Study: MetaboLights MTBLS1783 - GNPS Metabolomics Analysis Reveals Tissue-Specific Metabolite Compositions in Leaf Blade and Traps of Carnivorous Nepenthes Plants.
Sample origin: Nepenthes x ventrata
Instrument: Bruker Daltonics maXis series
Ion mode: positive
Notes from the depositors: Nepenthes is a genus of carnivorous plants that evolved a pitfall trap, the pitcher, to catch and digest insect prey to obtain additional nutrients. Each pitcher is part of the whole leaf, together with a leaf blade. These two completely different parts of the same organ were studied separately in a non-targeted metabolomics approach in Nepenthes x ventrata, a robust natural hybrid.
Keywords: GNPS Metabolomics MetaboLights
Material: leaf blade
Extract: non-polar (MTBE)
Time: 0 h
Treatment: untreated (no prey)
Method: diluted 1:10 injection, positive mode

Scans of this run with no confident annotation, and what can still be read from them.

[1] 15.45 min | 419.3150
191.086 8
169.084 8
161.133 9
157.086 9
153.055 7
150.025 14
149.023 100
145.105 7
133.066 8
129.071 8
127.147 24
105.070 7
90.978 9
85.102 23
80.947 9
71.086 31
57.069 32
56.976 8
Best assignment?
C26H43O4+; most likely C26H42O4 as [M+H]+. No structure assigned. A better scan would help confirm this.
Possible structures for C26H42O4 [M+H]+ (probability): Diisononyl phthalate, CC(C)CCCCCCOC(=O)c1ccccc1C(=O)OCCCCCCC(C)C 0.31; Octyl decyl phthalate, CCCCCCCCCCOC(=O)c1ccccc1C(=O)OCCCCCCCC 0.04; Dinonyl phthalate, CCCCCCCCCOC(=O)c1ccccc1C(=O)OCCCCCCCCC 0.03; 2-(15-methylheptadecoxycarbonyl)benzoic acid, CCC(C)CCCCCCCCCCCCCCOC(=O)c1ccccc1C(=O)O 0.03; 2-octadecoxycarbonylbenzoic acid, CCCCCCCCCCCCCCCCCCOC(=O)c1ccccc1C(=O)O 0.03; something else 0.56

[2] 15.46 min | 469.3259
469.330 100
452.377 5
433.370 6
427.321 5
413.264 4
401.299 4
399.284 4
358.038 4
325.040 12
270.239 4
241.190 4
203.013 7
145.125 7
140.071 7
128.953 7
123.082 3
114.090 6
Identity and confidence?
Neutral losses: C4H8 to 413.264. Tentative composition C28H46NaO4+. A better scan would help confirm this.

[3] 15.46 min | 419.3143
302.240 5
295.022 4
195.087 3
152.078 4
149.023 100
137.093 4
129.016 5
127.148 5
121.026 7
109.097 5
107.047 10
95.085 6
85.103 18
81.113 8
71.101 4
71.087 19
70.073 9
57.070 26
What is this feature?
Ion formula C26H43O4+; adduct and structure open. Likely class: Benzene and substituted derivatives. A better scan would help confirm this.
Possible structures for C26H42O4 [M+H]+ (probability): Diisononyl phthalate, CC(C)CCCCCCOC(=O)c1ccccc1C(=O)OCCCCCCC(C)C 0.26; bis(2,2-dimethylheptyl) benzene-1,2-dicarboxylate, CCCCCC(C)(C)COC(=O)c1ccccc1C(=O)OCC(C)(C)CCCCC 0.06; bis(4,5-dimethylheptyl) benzene-1,2-dicarboxylate, CCC(C)C(C)CCCOC(=O)c1ccccc1C(=O)OCCCC(C)C(C)CC 0.05; CCCC(C)(C)CCCOC(=O)c1ccccc1C(=O)OCCCC(C)CC(C)C 0.05; 2-(15-methylheptadecoxycarbonyl)benzoic acid, CCC(C)CCCCCCCCCCCCCCOC(=O)c1ccccc1C(=O)O 0.04; something else 0.54

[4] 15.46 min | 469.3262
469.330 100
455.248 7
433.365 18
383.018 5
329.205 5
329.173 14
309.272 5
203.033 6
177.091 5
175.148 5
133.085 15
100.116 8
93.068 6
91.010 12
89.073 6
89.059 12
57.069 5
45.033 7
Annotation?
Tentative composition C28H46NaO4+. A better scan would help confirm this.

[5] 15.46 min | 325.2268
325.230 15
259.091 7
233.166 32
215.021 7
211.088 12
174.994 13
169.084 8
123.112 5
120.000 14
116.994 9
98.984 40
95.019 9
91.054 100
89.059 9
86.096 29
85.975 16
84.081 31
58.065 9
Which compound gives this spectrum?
[M]+ of C21H29N2O, probably Denatonium, CC[N+](CC)(CC(=O)Nc1c(C)cccc1C)Cc1ccccc1. A better scan would help confirm this.
Possible structures for C21H29N2O [M]+ (probability): Denatonium, CC[N+](CC)(CC(=O)Nc1c(C)cccc1C)Cc1ccccc1 0.71; something else 0.29

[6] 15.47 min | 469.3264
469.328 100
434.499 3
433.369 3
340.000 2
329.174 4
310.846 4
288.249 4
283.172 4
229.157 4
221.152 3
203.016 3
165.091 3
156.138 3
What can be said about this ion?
Tentative composition C28H46NaO4+. A better scan would help confirm this.

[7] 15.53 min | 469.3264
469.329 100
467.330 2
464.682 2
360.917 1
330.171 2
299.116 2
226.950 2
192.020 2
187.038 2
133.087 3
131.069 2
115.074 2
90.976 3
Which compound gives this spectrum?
Tentative composition C28H46NaO4+. A better scan would help confirm this.

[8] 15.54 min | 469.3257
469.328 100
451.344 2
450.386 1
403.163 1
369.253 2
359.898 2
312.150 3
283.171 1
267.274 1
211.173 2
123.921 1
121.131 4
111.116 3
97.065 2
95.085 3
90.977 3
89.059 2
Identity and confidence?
Tentative composition C28H46NaO4+. A better scan would help confirm this.

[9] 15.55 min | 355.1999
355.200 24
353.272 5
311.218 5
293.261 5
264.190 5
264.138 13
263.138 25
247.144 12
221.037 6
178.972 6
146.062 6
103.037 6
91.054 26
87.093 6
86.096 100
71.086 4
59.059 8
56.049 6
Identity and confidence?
Neutral losses: C3H9NO2 to 264.138. Ion formula C21H27N2O3+; adduct and structure open. A better scan would help confirm this.

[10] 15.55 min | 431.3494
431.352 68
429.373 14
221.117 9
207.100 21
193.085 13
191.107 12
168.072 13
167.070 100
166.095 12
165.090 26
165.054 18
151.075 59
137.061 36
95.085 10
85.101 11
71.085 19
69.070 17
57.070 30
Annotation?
Tentative composition C28H47O3+.
Possible structures for C28H46O3 [M+H]+ (probability): CC(=CCC1=C(O)C(C)=C(C)C(=O)C1=O)CCCC(C)CCCC(C)CCCC(C)C 0.09; CC1=C(C)C2=C(CCC(C)(CCCC(C)CCCC(C)CCCC(C)C)O2)C(=O)C1=O 0.07; COC1=C(CC=C(C)CCCC(C)CCCC(C)CCCC(C)C)C(=O)C(C)=CC1=O 0.04; Cc1c(O)cc2c(c1C)OC(C)(CCCC(C)CCCC(C)CCCC(C)C)CC2=O 0.03; something else 0.77

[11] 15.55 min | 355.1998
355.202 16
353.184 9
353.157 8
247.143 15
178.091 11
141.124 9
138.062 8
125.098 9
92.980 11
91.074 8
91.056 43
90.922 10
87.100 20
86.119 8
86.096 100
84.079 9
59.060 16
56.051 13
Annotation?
Ion formula C21H27N2O3+; adduct and structure open. A better scan would help confirm this.

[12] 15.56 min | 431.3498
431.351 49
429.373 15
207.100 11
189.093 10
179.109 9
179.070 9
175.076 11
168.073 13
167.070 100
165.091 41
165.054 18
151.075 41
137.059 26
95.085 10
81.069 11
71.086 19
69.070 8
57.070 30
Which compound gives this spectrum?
Tentative composition C28H47O3+.
Possible structures for C28H46O3 [M+H]+ (probability): CC(=CCC1=C(O)C(C)=C(C)C(=O)C1=O)CCCC(C)CCCC(C)CCCC(C)C 0.09; CC1=C(C)C2=C(CCC(C)(CCCC(C)CCCC(C)CCCC(C)C)O2)C(=O)C1=O 0.07; COC1=C(CC=C(C)CCCC(C)CCCC(C)CCCC(C)C)C(=O)C(C)=CC1=O 0.04; Cc1c(O)cc2c(c1C)OC(C)(CCCC(C)CCCC(C)CCCC(C)C)CC2=O 0.03; something else 0.77

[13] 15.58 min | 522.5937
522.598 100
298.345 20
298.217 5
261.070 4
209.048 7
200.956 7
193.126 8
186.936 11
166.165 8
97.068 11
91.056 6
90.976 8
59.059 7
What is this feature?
Ion formula C36H76N+; adduct and structure open.

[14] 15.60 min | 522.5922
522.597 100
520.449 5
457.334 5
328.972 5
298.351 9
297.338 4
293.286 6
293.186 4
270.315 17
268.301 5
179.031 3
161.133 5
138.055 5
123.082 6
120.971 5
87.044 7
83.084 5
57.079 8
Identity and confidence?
Tentative composition C36H76N+. A better scan would help confirm this.

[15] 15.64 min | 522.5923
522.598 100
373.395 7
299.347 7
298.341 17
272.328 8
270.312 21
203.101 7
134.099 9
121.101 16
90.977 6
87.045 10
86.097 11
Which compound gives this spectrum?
Ion formula C36H76N+; adduct and structure open. A better scan would help confirm this.

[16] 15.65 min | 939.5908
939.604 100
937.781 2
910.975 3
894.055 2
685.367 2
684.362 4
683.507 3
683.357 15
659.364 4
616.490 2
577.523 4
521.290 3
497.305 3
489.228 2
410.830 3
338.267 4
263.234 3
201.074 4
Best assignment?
Tentative composition C51H88O13P+. A better scan would help confirm this.

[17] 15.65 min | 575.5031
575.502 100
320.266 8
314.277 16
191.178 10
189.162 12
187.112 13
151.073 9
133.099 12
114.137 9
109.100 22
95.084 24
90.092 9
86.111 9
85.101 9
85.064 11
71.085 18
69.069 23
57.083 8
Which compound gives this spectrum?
Ion formula C37H67O4+; adduct and structure open. A better scan would help confirm this.

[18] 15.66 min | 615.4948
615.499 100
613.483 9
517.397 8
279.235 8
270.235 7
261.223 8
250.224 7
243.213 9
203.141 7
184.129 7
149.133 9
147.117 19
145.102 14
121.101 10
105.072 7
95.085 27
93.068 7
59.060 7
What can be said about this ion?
Tentative composition C39H67O5+.

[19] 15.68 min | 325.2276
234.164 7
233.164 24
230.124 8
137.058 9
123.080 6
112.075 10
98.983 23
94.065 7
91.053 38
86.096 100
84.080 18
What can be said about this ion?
[M]+ of C21H29N2O, probably Denatonium, CC[N+](CC)(CC(=O)Nc1c(C)cccc1C)Cc1ccccc1.
Possible structures for C21H29N2O [M]+ (probability): Denatonium, CC[N+](CC)(CC(=O)Nc1c(C)cccc1C)Cc1ccccc1 0.87; something else 0.13

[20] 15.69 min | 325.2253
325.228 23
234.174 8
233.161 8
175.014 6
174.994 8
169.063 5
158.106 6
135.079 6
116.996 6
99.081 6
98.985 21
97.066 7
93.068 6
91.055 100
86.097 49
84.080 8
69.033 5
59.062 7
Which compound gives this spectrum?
[M]+ of C21H29N2O, probably Denatonium, CC[N+](CC)(CC(=O)Nc1c(C)cccc1C)Cc1ccccc1. A better scan would help confirm this.
Possible structures for C21H29N2O [M]+ (probability): Denatonium, CC[N+](CC)(CC(=O)Nc1c(C)cccc1C)Cc1ccccc1 0.80; something else 0.20

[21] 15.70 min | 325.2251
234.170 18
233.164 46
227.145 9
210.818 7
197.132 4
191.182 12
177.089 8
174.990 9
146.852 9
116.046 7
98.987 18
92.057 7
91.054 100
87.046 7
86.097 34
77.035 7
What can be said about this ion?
[M]+ of C21H29N2O, probably Denatonium, CC[N+](CC)(CC(=O)Nc1c(C)cccc1C)Cc1ccccc1.
Possible structures for C21H29N2O [M]+ (probability): Denatonium, CC[N+](CC)(CC(=O)Nc1c(C)cccc1C)Cc1ccccc1 0.87; something else 0.13

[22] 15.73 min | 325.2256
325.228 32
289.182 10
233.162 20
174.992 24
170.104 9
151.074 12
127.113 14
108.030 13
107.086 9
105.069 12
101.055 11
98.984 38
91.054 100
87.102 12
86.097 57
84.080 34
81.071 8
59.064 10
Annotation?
[M]+ of C21H29N2O, probably Denatonium, CC[N+](CC)(CC(=O)Nc1c(C)cccc1C)Cc1ccccc1. Likely class: Carboxylic acids and derivatives.
Possible structures for C21H29N2O [M]+ (probability): Denatonium, CC[N+](CC)(CC(=O)Nc1c(C)cccc1C)Cc1ccccc1 0.85; something else 0.15

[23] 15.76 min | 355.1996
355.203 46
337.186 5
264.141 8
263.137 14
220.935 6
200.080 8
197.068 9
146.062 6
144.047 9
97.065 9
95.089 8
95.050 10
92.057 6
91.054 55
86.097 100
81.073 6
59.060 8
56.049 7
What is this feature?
Tentative composition C21H27N2O3+. A better scan would help confirm this.

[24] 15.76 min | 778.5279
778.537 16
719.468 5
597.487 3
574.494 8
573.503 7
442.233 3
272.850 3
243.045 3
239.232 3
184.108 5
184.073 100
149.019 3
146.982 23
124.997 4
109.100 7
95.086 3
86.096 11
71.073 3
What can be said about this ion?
Ion formula C42H78NNaO8P+; adduct and structure open. A better scan would help confirm this.

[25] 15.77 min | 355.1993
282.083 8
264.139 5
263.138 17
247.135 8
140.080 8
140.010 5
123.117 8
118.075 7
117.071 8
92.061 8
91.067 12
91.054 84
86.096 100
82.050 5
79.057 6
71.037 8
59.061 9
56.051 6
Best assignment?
Tentative composition C21H27N2O3+. A better scan would help confirm this.
